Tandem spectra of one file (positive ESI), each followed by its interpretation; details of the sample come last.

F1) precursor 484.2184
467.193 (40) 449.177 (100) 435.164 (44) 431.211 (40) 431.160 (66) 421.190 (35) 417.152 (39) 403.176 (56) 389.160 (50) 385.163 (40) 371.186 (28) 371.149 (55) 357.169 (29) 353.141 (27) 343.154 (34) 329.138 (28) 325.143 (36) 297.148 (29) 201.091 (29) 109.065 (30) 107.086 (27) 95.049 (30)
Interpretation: The ion is C23H34NO10+. (p = 1.00). RT 6.2 min.
Assigned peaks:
95.049 C6H7O+
107.086 C8H11+
109.065 C7H9O+
201.091 C13H13O2+
325.143 C20H21O4+
343.154 C20H23O5+
357.169 C21H25O5+
371.149 C21H23O6+
371.186 C22H27O5+
389.160 C21H25O7+
403.176 C22H27O7+

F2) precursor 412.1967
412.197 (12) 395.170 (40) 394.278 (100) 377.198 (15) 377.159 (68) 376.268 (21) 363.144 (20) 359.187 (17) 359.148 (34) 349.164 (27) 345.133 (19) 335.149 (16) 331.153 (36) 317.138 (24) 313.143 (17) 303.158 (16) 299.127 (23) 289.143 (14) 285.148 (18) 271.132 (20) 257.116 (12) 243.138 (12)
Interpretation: Likely formula C20H26O8 ([M+NH4]+, ion C20H30NO8+). (p = 0.99). RT 6.2 min.
Assigned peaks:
243.138 C16H19O2+
299.127 C18H19O4+
313.143 C19H21O4+
317.138 C18H21O5+
331.153 C19H23O5+
335.149 C18H23O6+
345.133 C19H21O6+
349.164 C19H25O6+
359.148 C20H23O6+
363.144 C19H23O7+
377.159 C20H25O7+
395.170 C20H27O8+
412.197 precursor

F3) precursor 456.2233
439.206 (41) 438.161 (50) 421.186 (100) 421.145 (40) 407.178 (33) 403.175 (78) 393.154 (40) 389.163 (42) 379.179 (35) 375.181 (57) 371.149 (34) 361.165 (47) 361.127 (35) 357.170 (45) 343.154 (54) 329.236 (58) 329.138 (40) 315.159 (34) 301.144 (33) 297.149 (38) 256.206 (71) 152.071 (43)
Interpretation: Tentative composition C22H34NO9+. (p = 0.80). RT 6.3 min.
Assigned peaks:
152.071 C8H10NO2+
256.206 C18H26N+
297.149 C19H21O3+
315.159 C19H23O4+
329.138 C19H21O5+
343.154 C20H23O5+
357.170 C21H25O5+
361.165 C20H25O6+
371.149 C21H23O6+
375.181 C21H27O6+
393.154 C20H25O8+
403.175 C22H27O7+
421.186 C22H29O8+

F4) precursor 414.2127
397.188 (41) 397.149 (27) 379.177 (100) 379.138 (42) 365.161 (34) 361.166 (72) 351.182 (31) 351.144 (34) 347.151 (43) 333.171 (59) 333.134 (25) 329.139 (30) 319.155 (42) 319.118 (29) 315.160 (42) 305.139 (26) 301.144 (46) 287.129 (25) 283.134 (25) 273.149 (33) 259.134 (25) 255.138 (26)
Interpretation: Likely formula C20H28O8 ([M+NH4]+, ion C20H32NO8+). (p = 1.00). RT 6.2 min.
Assigned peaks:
255.138 C17H19O2+
273.149 C17H21O3+
283.134 C18H19O3+
287.129 C17H19O4+
301.144 C18H21O4+
305.139 C17H21O5+
315.160 C19H23O4+
319.118 C17H19O6+
319.155 C18H23O5+
329.139 C19H21O5+
333.134 C18H21O6+
333.171 C19H25O5+
351.144 C18H23O7+
361.166 C20H25O6+

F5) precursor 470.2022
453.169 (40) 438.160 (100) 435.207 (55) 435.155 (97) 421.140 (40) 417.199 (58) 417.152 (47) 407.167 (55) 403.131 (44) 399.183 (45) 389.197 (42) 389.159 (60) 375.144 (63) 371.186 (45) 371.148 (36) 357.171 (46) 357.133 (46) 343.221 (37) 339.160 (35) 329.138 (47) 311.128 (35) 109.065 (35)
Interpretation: The ion is C22H32NO10+. (p = 0.96). RT 6.2 min.
Assigned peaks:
109.065 C7H9O+
311.128 C19H19O4+
329.138 C19H21O5+
339.160 C21H23O4+
357.133 C20H21O6+
357.171 C21H25O5+
371.148 C21H23O6+
375.144 C20H23O7+
389.159 C21H25O7+
417.199 C19H31NO9+•

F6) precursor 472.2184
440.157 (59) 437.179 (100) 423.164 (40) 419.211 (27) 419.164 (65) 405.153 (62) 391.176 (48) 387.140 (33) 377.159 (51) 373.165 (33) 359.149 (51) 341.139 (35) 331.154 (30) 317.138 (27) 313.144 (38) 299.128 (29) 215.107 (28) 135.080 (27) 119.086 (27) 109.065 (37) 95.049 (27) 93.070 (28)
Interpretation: The ion is C22H34NO10+. (p = 1.00). RT 6.3 min.
Assigned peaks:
93.070 C7H9+
95.049 C6H7O+
109.065 C7H9O+
119.086 C9H11+
135.080 C9H11O+
215.107 C14H15O2+
313.144 C19H21O4+
331.154 C19H23O5+
341.139 C20H21O5+
359.149 C20H23O6+
373.165 C21H25O6+
377.159 C20H25O7+
391.176 C21H27O7+

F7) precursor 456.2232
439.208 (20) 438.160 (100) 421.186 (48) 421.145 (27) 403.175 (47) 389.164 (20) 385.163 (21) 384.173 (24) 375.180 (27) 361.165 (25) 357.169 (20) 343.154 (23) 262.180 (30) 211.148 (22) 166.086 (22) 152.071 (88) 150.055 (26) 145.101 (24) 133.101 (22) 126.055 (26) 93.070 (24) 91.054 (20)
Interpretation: Tentative composition C22H34NO9+. (p = 0.72). RT 6.2 min.
Assigned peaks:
91.054 C7H7+
93.070 C7H9+
133.101 C10H13+
145.101 C11H13+
150.055 C8H8NO2+
152.071 C8H10NO2+
166.086 C9H12NO2+
211.148 C16H19+
262.180 C16H24NO2+
343.154 C20H23O5+
357.169 C21H25O5+
361.165 C20H25O6+
375.180 C21H27O6+
403.175 C22H27O7+
421.186 C22H29O8+

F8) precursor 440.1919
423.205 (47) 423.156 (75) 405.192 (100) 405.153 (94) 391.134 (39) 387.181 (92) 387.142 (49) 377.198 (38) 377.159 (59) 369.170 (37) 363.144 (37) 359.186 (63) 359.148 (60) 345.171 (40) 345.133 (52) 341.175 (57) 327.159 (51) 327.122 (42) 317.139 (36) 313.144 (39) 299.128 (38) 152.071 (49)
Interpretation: The ion is C21H30NO9+. (p = 0.99). RT 6.2 min.
Assigned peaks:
152.071 C8H10NO2+
299.128 C18H19O4+
313.144 C19H21O4+
317.139 C18H21O5+
327.122 C19H19O5+
327.159 C20H23O4+
345.133 C19H21O6+
345.171 C20H25O5+
359.148 C20H23O6+
363.144 C19H23O7+
377.159 C20H25O7+

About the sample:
Source given for the study: Ocean Environmental Samples
Instrument: Q Exactive
Sample metadata: method: Q Exactive LC-MS
Project: 220420 PlumesBlooms EnvMetabOrbi
MassIVE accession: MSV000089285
